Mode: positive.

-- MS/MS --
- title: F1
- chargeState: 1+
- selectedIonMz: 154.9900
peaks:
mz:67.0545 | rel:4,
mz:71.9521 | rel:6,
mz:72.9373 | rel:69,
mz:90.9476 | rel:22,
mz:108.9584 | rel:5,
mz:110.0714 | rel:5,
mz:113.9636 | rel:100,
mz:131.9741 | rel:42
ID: Reads as inorganic or metal-containing ion. Confidence 0.80. RT 242 s.

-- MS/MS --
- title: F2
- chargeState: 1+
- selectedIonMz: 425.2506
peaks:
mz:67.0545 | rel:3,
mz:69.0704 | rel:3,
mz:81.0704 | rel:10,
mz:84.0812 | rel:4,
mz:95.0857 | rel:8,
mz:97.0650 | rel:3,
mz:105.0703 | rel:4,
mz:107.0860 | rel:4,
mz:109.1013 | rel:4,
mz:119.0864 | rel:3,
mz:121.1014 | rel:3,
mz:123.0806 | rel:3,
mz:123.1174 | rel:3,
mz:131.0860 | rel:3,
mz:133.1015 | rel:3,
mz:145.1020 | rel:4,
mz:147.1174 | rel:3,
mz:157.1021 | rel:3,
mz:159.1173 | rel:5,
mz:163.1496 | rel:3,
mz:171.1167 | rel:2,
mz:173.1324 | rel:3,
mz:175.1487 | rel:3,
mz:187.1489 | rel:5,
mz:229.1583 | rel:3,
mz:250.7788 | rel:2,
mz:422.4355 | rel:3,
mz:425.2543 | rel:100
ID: Fragments with one fitting formula: 159.1173 C12H15+, 109.1013 C8H13+, 107.0860 C8H11+, 95.0857 C7H11+, 81.0704 C6H9+. No confident formula. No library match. RT 245 s.

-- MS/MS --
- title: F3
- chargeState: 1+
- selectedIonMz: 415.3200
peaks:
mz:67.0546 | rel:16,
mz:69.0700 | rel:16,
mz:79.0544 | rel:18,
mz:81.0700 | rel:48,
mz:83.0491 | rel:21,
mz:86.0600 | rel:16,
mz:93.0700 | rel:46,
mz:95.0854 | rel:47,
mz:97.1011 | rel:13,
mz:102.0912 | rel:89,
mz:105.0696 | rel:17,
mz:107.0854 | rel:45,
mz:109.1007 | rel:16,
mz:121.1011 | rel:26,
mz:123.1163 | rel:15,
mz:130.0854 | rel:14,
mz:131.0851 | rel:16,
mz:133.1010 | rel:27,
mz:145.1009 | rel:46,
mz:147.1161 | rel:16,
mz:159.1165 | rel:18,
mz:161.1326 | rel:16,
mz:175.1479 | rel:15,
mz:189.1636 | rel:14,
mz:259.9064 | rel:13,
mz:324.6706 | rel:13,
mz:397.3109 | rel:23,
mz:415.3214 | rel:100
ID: Losses from the precursor: H2O to 397.3109. Fragments with one fitting formula: 145.1009 C11H13+, 102.0912 C5H12NO+, 95.0854 C7H11+, 93.0700 C7H9+, 81.0700 C6H9+. No confident formula. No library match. RT 248 s.

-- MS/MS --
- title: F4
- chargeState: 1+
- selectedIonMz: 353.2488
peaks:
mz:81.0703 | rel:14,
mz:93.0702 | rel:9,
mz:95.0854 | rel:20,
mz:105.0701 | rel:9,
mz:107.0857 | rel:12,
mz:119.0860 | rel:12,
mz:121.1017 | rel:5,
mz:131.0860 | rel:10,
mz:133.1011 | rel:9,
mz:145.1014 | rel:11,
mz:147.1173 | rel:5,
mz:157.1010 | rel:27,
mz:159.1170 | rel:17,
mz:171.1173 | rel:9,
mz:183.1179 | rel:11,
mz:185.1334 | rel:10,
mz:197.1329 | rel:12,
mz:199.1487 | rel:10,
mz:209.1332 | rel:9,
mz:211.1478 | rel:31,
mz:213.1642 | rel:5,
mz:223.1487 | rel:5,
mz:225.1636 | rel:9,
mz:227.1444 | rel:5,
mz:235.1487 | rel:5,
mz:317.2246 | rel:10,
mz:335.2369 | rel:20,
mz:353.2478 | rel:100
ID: Fragments with one fitting formula: 159.1170 C12H15+, 157.1010 C12H13+, 107.0857 C8H11+, 95.0854 C7H11+, 81.0703 C6H9+. No confident formula. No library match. RT 240 s.

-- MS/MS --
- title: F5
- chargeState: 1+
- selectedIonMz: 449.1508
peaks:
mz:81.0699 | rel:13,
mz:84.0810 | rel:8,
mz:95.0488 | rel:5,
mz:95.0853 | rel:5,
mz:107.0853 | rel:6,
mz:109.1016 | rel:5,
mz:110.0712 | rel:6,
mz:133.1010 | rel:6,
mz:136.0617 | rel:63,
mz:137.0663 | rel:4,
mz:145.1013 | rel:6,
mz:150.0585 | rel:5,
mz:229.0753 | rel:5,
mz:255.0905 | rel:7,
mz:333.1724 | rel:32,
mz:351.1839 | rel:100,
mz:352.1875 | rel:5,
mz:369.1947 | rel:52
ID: Losses from the precursor: SO3 to 369.1947. Fragments with one fitting formula: 136.0617 C5H6N5+, 133.1010 C10H13+, 110.0712 C5H8N3+, 84.0810 C5H10N+, 81.0699 C6H9+. No confident formula. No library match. RT 244 s.

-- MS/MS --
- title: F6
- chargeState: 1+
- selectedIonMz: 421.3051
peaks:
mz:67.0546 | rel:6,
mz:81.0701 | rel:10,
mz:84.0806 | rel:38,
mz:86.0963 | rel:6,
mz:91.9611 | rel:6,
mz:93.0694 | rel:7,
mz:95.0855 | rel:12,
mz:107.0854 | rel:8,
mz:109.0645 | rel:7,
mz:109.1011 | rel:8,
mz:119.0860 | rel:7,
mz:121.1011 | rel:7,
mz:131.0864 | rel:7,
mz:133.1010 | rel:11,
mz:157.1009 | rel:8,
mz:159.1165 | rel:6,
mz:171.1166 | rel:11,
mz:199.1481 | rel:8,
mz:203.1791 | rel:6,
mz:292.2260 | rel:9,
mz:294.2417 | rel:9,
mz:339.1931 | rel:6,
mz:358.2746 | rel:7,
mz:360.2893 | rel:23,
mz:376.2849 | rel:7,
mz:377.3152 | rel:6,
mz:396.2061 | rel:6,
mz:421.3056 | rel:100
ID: Losses from the precursor: CO2 to 377.3152, CH3NO to 376.2849. Peaks explained: 360.2893 C23H38NO2+, 133.1010 C10H13+, 95.0855 C7H11+, 84.0806 C5H10N+. Ion formula probably C24H41N2O4+. Confidence 0.55. RT 251 s.

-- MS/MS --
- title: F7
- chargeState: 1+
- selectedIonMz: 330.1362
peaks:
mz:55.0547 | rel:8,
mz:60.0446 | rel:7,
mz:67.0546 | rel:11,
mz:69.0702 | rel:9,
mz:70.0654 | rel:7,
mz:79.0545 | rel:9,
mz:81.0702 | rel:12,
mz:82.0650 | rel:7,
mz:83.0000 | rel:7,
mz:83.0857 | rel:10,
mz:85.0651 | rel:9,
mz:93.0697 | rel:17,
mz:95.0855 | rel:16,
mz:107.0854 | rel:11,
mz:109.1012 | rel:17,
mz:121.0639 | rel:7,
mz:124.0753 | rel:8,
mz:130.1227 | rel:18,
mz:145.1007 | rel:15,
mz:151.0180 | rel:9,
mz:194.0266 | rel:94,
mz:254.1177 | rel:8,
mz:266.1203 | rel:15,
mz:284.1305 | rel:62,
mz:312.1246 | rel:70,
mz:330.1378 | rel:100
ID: Losses from the precursor: CH2O2 to 284.1305, CH2O2 + H2O to 266.1203. Peaks explained: 284.1305 C14H22NO3S+, 130.1227 C7H16NO+. Ion formula probably C15H24NO5S+. Confidence 0.57. RT 246 s.
Possible structures for C15H23NO5S [M+H]+ (probability): CCCCCCC1(C)SC(=O)C=C1OCC(=O)NCC(=O)O: 18%; other: 82%

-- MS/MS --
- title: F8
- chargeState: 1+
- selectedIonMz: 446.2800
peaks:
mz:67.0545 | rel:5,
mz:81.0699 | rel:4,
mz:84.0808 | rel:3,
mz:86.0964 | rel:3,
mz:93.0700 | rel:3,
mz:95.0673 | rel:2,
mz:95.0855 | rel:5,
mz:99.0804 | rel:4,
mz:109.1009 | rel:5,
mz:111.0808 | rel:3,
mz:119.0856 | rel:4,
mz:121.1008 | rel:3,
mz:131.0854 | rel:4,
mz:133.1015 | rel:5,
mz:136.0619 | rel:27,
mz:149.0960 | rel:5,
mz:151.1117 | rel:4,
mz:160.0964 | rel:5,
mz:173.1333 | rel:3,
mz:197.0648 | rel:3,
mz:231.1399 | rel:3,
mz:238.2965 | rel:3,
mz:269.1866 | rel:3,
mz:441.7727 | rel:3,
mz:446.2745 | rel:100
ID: Fragments with one fitting formula: 160.0964 C7H14NO3+, 149.0960 C10H13O+, 136.0619 C5H6N5+, 109.1009 C8H13+, 67.0545 C5H7+. No confident formula. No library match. RT 246 s.

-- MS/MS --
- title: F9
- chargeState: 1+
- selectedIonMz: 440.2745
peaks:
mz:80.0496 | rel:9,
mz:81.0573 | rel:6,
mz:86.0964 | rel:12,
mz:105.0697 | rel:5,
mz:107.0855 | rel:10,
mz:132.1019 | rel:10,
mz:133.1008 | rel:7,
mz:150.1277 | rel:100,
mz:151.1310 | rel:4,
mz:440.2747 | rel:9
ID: Tentative formulas, best first: C22H38N3O6+ (score 0.53, explains 96%). The first would be C22H37N3O6 as [M+H]+. Under C22H38N3O6+: main product ions: 150.1277 C10H16N+, 132.1019 C6H14NO2+, 107.0855 C8H11+, 86.0964 C5H12N+. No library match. RT 244 s.

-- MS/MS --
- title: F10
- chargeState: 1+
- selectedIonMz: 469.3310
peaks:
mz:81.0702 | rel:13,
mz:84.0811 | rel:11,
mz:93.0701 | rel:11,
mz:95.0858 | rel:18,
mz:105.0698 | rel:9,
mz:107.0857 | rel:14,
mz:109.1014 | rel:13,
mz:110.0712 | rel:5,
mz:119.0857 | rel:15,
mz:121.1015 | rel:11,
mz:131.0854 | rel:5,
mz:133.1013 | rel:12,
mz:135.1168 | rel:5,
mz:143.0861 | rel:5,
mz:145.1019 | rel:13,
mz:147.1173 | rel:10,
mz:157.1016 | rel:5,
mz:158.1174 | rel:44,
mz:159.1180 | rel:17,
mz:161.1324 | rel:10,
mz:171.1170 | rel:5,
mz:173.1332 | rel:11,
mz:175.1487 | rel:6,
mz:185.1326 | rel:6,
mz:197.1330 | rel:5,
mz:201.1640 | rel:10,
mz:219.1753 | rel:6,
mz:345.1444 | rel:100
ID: Fragments with one fitting formula: 158.1174 C8H16NO2+, 119.0857 C9H11+, 107.0857 C8H11+, 95.0858 C7H11+, 81.0702 C6H9+. No confident formula. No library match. RT 242 s.

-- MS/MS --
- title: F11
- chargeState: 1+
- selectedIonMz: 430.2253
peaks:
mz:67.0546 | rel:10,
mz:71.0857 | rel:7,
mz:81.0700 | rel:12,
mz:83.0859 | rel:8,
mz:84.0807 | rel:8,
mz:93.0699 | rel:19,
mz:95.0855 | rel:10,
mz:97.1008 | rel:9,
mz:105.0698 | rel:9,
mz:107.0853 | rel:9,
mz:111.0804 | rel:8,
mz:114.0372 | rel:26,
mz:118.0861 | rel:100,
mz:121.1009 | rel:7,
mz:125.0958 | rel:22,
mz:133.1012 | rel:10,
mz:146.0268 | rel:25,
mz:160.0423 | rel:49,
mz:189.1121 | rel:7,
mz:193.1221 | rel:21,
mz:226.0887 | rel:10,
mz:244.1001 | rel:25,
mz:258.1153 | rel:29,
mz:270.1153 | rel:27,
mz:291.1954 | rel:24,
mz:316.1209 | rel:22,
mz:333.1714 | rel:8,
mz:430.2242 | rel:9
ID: Main product ions: 258.1153 C12H20NO3S+, 160.0423 C6H10NO2S+, 118.0861 C5H12NO2+. Ion formula probably C21H36NO6S+. Confidence 0.50. RT 250 s.

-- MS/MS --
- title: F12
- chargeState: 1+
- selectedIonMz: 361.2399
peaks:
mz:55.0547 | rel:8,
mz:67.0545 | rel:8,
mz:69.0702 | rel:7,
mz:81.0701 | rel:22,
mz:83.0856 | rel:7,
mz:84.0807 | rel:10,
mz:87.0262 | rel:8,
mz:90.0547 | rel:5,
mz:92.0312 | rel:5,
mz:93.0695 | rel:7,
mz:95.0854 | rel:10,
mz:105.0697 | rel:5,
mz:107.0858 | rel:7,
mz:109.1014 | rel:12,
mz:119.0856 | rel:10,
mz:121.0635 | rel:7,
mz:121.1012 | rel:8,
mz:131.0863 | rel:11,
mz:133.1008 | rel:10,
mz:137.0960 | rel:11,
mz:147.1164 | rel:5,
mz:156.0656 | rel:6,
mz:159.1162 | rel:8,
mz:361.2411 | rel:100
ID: Fragments with one fitting formula: 137.0960 C9H13O+, 119.0856 C9H11+, 109.1014 C8H13+, 84.0807 C5H10N+, 81.0701 C6H9+. No confident formula. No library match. RT 237 s.

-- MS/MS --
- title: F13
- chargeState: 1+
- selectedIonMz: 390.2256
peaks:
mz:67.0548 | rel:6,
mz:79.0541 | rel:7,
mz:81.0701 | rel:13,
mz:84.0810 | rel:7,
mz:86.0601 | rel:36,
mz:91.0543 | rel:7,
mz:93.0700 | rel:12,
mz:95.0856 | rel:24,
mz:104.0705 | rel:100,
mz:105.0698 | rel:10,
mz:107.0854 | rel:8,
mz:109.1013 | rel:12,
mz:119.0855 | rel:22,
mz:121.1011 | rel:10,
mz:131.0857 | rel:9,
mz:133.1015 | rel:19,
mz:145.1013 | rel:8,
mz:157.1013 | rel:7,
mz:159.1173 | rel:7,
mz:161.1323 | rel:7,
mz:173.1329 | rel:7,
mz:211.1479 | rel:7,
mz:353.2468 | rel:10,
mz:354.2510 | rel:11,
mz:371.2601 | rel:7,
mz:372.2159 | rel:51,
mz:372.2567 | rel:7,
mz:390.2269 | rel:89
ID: Losses from the precursor: H2O to 372.2159. Ion formula probably C20H33NNaO5+. A better scan would help confirm this. Confidence 0.70. RT 245 s.

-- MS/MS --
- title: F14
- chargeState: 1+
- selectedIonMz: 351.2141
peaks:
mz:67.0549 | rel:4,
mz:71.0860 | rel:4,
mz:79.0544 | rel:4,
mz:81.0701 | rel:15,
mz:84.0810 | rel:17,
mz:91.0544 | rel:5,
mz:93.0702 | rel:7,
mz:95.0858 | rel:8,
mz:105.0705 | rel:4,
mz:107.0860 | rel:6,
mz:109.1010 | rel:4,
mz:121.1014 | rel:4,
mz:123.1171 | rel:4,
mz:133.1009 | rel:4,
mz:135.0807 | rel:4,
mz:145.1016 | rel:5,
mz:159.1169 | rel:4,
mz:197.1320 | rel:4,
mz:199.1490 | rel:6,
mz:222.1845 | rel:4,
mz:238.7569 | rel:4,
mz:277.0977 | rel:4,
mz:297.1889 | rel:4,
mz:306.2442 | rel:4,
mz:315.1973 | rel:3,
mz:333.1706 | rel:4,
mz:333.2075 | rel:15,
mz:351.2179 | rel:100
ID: Fragments with one fitting formula: 107.0860 C8H11+, 95.0858 C7H11+, 93.0702 C7H9+, 84.0810 C5H10N+, 81.0701 C6H9+. No confident formula. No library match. RT 241 s.

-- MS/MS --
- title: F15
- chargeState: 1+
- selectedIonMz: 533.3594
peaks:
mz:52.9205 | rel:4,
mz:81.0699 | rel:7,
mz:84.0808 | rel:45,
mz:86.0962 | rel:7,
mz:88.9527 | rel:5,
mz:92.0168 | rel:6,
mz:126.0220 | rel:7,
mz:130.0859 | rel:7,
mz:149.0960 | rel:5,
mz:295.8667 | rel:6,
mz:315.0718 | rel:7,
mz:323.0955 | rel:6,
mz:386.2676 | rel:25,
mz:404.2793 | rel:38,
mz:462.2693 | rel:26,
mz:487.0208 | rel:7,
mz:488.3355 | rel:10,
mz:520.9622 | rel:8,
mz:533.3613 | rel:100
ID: Fragments with one fitting formula: 149.0960 C10H13O+, 130.0859 C6H12NO2+, 86.0962 C5H12N+, 84.0808 C5H10N+, 81.0699 C6H9+. No confident formula. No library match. RT 244 s.

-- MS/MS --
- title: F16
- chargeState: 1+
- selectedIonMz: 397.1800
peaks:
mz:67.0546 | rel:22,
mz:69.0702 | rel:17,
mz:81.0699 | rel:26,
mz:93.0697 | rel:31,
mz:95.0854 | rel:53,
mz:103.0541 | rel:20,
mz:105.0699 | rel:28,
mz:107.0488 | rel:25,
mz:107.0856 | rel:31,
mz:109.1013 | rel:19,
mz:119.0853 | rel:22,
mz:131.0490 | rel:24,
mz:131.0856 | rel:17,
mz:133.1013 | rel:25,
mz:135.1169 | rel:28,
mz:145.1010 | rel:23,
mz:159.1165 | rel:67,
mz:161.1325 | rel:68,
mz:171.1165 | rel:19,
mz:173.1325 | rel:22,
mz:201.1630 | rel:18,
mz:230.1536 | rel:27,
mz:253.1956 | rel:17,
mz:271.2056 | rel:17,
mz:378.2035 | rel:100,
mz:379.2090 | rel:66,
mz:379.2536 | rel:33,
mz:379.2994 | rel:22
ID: Fragments with one fitting formula: 161.1325 C12H17+, 159.1165 C12H15+, 107.0856 C8H11+, 95.0854 C7H11+, 93.0697 C7H9+. No confident formula. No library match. RT 248 s.

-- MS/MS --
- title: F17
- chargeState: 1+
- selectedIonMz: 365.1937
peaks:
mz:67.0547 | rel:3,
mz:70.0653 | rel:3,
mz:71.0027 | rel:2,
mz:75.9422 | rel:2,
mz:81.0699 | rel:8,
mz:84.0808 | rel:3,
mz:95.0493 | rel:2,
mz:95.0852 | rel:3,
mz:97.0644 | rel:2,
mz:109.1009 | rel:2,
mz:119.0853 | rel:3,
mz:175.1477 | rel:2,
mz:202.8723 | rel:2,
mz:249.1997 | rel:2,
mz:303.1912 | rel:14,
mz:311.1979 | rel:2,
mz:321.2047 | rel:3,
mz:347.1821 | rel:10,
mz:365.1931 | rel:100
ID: Losses from the precursor: CO2 to 321.2047. Fragments with one fitting formula: 95.0852 C7H11+, 84.0808 C5H10N+, 81.0699 C6H9+, 70.0653 C4H8N+, 67.0547 C5H7+. No confident formula. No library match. RT 251 s.

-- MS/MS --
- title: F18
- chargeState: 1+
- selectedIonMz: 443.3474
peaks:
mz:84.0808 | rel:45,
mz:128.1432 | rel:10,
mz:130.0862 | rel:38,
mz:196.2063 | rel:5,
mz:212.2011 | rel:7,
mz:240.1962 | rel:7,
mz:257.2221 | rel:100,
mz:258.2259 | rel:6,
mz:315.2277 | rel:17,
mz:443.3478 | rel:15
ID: Ion formula probably C24H47N2O5+. A better scan would help confirm this. Confidence 0.77. RT 245 s.

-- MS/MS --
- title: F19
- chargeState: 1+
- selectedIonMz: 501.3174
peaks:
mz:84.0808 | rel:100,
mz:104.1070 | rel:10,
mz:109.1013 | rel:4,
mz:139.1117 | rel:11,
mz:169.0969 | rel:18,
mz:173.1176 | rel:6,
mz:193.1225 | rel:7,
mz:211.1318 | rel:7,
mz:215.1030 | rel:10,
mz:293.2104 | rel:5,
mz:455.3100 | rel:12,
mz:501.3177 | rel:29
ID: Fragments with one fitting formula: 173.1176 C9H17O3+, 169.0969 C8H13N2O2+, 139.1117 C9H15O+, 104.1070 C5H14NO+, 84.0808 C5H10N+. Tentative formulas, best first: C25H45N2O8+ (score 0.36, explains 97%). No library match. RT 249 s.

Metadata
Source: Mus musculus
Acquired on: Q Exactive
Treatment: BBS (control)
Method: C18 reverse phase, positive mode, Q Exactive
Time: post stress
Strain: C57BL/6N
Latitude and longitude as deposited: 42.06 N, 87.67 W
Extract: methanol-water (1:1)
Sleep: ad libitum
Material: stool
Study: ONR Primary - Stool
